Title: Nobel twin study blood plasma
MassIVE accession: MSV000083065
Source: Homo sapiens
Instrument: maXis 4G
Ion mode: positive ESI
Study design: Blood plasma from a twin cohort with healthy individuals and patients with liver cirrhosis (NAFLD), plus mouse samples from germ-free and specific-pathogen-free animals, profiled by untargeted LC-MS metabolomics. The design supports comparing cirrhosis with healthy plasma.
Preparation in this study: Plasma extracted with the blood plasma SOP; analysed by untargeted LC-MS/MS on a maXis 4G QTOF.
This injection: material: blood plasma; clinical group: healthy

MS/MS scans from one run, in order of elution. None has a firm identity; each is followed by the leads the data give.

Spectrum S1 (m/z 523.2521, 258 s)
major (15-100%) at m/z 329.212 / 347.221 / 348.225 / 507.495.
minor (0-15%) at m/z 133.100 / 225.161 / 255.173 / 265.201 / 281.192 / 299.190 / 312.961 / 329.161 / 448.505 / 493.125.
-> Ion formula probably C27H39O10+. This scan alone may not settle the call.

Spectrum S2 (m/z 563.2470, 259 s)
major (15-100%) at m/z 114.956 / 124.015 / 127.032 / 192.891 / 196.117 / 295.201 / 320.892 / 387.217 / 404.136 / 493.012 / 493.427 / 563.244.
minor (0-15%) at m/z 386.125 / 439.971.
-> Ion formula probably C27H40NaO11+. This scan alone may not settle the call. Some main peaks are unassigned, so the spectrum may be mixed.

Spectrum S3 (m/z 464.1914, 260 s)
major (15-100%) at m/z 203.071 [C12H11O3+] / 288.159 [C17H22NO3+] / 289.160 / 464.192 [C23H30NO9+ (precursor)].
minor (0-15%) at m/z 137.060 [C8H9O2+] / 188.051 / 204.074 / 221.974 / 267.078 / 288.114 / 290.163 / 365.127 / 379.101 [C18H19O9+ loss of C5H11N] / 462.284.
-> Ion formula probably C23H30NO9+. This scan alone may not settle the call.

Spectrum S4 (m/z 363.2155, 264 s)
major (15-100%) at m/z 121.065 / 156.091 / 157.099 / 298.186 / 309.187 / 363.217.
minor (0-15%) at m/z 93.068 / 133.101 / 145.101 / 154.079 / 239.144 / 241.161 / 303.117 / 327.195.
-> The ion is C21H31O5+. This scan alone may not settle the call.

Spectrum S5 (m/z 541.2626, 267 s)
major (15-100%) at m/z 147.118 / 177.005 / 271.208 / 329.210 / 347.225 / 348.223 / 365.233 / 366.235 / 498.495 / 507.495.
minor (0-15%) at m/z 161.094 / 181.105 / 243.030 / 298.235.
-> Ion formula probably C27H41O11+. This scan alone may not settle the call.

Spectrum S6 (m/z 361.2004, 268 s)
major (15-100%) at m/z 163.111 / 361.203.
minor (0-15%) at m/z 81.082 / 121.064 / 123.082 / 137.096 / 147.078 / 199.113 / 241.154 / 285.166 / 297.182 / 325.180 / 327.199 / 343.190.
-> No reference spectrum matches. Formula: undetermined. Neutral losses: H2O to 343.190. Low-mass fragments fit 137.096 C9H13O+, 121.064 C8H9O+.

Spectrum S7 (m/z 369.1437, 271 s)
major (15-100%) at m/z 106.065 [C7H8N+] / 130.064 [C9H8N+] / 176.071 [C10H10NO2+] / 369.144 [C20H21N2O5+ (precursor)].
minor (0-15%) at m/z 120.082 / 158.057 / 181.085 [C10H13O3+] / 182.054 / 200.069 / 208.101 / 246.082 / 254.119 / 323.143 / 351.132.
-> Likely formula C20H20N2O5 ([M+H]+, ion C20H21N2O5+). This scan alone may not settle the call.
Candidates for C20H20N2O5 [M+H]+, with the chance of each: COC(=O)CCc1ccc(NC2CC(=O)N(c3ccc(O)cc3)C2=O)cc1: 0.16 | CC1(C)CC(=O)c2cc(C(=O)Nc3ccc(CC(=O)O)cc3)c(=O)[nH]c2C1: 0.10 | CCOC(=O)C1(C)NC(c2ccco2)C2C(=O)N(c3ccccc3)C(=O)C21: 0.03 | not listed: 0.71

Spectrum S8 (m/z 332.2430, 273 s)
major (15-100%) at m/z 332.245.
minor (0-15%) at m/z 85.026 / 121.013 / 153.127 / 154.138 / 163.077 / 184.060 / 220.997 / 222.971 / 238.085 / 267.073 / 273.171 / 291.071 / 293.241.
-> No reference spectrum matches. Formula: undetermined. Low-mass fragments fit 153.127 C10H17O+.

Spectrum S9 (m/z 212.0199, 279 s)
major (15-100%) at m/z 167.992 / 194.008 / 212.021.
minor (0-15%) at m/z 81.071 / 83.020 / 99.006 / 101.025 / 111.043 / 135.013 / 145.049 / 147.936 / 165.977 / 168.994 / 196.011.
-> Ion formula probably C9H10NOS2+.

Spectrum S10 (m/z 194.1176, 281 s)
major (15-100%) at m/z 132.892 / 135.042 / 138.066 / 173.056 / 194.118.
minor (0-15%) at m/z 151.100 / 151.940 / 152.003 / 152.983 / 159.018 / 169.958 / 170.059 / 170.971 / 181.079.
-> Ion formula probably C11H16NO2+. This scan alone may not settle the call. Some main peaks are unassigned, so the spectrum may be mixed.

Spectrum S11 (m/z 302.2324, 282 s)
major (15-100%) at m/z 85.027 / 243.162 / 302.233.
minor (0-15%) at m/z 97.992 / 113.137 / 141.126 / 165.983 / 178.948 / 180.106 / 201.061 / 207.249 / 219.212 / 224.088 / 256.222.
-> The ion is C16H32NO4+.

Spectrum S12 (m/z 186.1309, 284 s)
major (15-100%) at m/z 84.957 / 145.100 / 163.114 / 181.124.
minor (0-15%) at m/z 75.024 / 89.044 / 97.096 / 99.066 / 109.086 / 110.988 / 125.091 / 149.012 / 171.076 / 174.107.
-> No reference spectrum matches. Formula: undetermined.

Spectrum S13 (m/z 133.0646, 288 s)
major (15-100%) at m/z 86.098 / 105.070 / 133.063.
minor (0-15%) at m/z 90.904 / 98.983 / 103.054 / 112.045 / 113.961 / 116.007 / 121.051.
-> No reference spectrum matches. Formula: undetermined. Neutral losses: CO to 105.070, CH2O to 103.054. Low-mass fragments fit 103.054 C8H7+.

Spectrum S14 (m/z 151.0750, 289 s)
major (15-100%) at m/z 107.085 [C8H11+ loss of CO2] / 151.073.
minor (0-15%) at m/z 91.054 [C7H7+ loss of C2H4O2] / 92.059 / 103.056 / 105.069 [C8H9+ loss of CH2O2] / 106.040 / 108.092 / 110.013 / 128.017 / 132.006 / 137.062 / 140.060 / 149.066.
-> Likely formula C9H10O2 ([M+H]+, ion C9H11O2+). This scan alone may not settle the call.
Candidates for C9H10O2 [M+H]+, with the chance of each: 3,4-Dimethylbenzoic acid, Cc1ccc(C(=O)O)cc1C: 0.09 | 3,5-dimethylbenzoic acid, Cc1cc(C)cc(C(=O)O)c1: 0.05 | not listed: 0.86

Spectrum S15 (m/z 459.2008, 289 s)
major (15-100%) at m/z 223.111 [C16H15O+] / 265.157 [C19H21O+] / 283.169 [C19H23O2+] / 284.173 / 459.194.
minor (0-15%) at m/z 213.942 / 252.869 / 266.161 / 283.131 [C18H19O3+] / 321.206 / 374.895 / 396.052 / 400.897 / 427.486.
-> Ion formula probably C25H31O8+.

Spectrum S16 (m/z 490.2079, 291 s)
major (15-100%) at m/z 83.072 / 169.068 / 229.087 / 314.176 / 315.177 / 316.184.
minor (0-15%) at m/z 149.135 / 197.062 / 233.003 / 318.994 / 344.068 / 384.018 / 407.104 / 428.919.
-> Ion formula probably C25H32NO9+. This scan alone may not settle the call.

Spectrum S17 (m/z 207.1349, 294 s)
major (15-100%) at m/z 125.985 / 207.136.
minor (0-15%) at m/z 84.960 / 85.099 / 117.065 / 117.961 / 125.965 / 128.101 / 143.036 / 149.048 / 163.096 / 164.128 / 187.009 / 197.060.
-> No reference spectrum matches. Formula: undetermined. Neutral losses: HNCO to 164.128. Low-mass fragments fit 164.128 C7H18NO3+, 163.096 C7H15O4+, 117.065 C4H9N2O2+.

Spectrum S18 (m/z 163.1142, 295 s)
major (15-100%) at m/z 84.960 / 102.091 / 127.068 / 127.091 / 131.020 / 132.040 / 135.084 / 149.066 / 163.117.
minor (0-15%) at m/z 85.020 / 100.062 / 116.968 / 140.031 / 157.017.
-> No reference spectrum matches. Formula: undetermined. Neutral losses: C2H4 to 135.084.

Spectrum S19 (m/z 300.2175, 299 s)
major (15-100%) at m/z 128.070 [C6H10NO2+] / 188.089 / 300.217 [C16H30NO4+ (precursor)].
minor (0-15%) at m/z 123.079 [C8H11O+] / 125.058 / 143.058 / 161.131 [C12H17+] / 170.081 [C8H12NO3+] / 184.119 / 198.012 / 201.167 / 230.030 / 257.259 / 281.182.
-> Likely formula C16H29NO4 ([M+H]+, ion C16H30NO4+). This scan alone may not settle the call.

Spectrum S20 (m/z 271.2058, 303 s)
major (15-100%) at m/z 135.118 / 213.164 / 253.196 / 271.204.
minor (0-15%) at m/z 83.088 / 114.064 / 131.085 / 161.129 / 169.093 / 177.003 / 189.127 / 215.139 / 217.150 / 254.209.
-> Ion formula probably C19H27O+.

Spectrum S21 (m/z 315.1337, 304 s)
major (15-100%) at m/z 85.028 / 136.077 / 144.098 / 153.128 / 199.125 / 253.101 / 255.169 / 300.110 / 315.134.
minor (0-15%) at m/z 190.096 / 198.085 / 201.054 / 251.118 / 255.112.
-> Likely formula C17H18N2O4 ([M+H]+, ion C17H19N2O4+).

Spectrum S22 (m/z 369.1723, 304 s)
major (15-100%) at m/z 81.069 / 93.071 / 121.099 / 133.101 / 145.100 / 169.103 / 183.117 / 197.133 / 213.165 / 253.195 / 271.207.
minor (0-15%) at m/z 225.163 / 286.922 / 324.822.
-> The ion is C19H29O5S+.

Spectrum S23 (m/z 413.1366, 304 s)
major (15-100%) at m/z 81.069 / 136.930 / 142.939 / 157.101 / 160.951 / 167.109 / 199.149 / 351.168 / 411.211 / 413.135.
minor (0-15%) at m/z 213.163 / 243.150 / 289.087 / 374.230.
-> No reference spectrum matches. Formula: undetermined. Low-mass fragments fit 157.101 C12H13+.

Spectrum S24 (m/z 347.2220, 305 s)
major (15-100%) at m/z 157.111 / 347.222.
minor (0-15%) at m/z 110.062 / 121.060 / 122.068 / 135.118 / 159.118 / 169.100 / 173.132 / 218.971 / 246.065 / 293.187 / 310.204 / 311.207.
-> Ion formula probably C21H31O4+. This scan alone may not settle the call.

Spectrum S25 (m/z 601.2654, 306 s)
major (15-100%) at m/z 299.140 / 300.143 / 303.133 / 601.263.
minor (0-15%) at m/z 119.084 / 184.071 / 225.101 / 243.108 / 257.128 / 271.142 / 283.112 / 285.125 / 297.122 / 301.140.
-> Likely formula C33H36N4O7 ([M+H]+, ion C33H37N4O7+).

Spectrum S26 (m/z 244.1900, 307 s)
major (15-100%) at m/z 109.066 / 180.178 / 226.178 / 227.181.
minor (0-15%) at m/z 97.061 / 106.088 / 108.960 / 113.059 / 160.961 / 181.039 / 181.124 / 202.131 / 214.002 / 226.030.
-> Ion formula probably C13H26NO3+. Some main peaks are unassigned, so the spectrum may be mixed.

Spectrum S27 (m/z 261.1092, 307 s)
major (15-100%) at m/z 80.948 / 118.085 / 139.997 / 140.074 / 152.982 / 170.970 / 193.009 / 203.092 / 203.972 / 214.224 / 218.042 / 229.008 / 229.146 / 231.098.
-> Ion formula probably C13H18NaO4+. This scan alone may not settle the call. Some main peaks are unassigned, so the spectrum may be mixed.

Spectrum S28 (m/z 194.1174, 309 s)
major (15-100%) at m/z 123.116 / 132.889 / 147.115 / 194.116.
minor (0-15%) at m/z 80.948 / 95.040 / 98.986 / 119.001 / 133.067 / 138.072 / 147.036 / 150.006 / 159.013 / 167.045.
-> Ion formula probably C11H16NO2+.

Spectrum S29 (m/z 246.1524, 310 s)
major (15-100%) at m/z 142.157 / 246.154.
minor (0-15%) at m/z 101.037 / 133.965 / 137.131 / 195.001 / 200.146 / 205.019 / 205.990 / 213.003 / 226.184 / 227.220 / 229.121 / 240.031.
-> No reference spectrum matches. Formula: undetermined. Neutral losses: CH2O2 to 200.146.
